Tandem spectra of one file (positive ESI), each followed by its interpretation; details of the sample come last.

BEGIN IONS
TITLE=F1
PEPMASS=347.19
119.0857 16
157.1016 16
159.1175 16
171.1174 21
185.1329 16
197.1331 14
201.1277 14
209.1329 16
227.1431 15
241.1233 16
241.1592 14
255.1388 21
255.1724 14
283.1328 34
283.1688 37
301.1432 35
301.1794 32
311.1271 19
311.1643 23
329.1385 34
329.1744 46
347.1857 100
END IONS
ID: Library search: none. No confident formula. Low-mass fragments fit 171.1174 C13H15+, 159.1175 C12H15+, 119.0857 C9H11+. tR 385 s.

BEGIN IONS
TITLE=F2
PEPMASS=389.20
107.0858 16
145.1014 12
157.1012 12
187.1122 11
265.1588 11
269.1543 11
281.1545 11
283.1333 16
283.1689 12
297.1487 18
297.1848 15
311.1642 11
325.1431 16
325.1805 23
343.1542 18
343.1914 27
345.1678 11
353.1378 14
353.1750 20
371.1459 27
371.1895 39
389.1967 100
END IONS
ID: Likely calcium adduct ion: CaC18H36NO3Cl+. Estimated probability 0.58. tR 386 s.

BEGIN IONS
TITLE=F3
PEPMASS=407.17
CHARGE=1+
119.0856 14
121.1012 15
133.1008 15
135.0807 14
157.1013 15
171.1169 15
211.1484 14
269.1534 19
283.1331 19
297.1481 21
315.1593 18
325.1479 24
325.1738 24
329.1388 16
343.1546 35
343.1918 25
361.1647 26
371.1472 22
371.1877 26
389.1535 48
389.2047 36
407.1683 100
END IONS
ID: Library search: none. No confident formula. Low-mass fragments fit 171.1169 C13H15+, 135.0807 C9H11O+, 133.1008 C10H13+, 121.1012 C9H13+, 119.0856 C9H11+. tR 387 s.

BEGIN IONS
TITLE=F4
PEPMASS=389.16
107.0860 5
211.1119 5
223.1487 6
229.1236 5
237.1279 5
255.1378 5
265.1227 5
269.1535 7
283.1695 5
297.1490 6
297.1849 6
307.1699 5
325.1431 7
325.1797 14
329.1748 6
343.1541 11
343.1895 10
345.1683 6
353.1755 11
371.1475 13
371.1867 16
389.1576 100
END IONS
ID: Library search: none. No confident formula. Low-mass fragments fit 107.0860 C8H11+. tR 388 s.

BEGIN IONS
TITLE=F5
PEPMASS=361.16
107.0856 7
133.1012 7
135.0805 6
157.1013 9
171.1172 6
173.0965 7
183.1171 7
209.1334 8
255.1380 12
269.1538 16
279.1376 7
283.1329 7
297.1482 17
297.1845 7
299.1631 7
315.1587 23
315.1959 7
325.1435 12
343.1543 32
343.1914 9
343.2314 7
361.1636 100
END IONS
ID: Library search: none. No confident formula. Low-mass fragments fit 171.1172 C13H15+, 135.0805 C9H11O+, 133.1012 C10H13+, 107.0856 C8H11+. tR 388 s.

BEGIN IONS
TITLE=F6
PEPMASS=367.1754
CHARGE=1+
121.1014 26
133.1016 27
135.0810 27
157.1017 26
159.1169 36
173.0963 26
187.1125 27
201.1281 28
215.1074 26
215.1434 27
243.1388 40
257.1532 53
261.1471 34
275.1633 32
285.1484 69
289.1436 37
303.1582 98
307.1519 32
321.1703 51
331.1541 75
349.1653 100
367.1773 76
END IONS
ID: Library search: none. No confident formula. Low-mass fragments fit 159.1169 C12H15+, 135.0810 C9H11O+, 133.1016 C10H13+, 121.1014 C9H13+. tR 390 s.

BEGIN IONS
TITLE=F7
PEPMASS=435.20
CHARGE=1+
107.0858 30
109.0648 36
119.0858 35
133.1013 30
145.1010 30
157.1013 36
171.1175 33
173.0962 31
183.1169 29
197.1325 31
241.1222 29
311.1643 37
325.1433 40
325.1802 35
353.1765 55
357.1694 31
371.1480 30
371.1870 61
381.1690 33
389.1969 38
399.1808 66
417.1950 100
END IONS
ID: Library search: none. No confident formula. Low-mass fragments fit 171.1175 C13H15+, 145.1010 C11H13+, 133.1013 C10H13+, 119.0858 C9H11+, 109.0648 C7H9O+, 107.0858 C8H11+. tR 391 s.

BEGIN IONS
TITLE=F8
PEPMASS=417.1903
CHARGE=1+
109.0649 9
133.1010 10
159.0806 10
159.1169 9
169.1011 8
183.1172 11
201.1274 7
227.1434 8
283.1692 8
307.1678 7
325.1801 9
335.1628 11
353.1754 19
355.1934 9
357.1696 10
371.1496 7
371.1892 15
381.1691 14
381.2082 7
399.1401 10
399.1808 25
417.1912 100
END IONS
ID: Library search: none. No confident formula. Low-mass fragments fit 169.1011 C13H13+, 159.1169 C12H15+, 133.1010 C10H13+, 109.0649 C7H9O+. tR 392 s.

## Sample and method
Source given for the study: environmental samples
Mass spectrometer: Q Exactive
Study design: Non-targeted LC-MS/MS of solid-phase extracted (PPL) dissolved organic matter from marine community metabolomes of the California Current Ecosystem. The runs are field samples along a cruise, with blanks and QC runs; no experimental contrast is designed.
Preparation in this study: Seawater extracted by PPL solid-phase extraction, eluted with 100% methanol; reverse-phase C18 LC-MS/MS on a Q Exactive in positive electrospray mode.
This injection: latitude and longitude as deposited: 34.85 N, 121.52 W; extract: PPL solid-phase extraction, methanol elution; material: seawater dissolved organic matter; method: C18 reverse phase, positive ESI, Q Exactive
Title: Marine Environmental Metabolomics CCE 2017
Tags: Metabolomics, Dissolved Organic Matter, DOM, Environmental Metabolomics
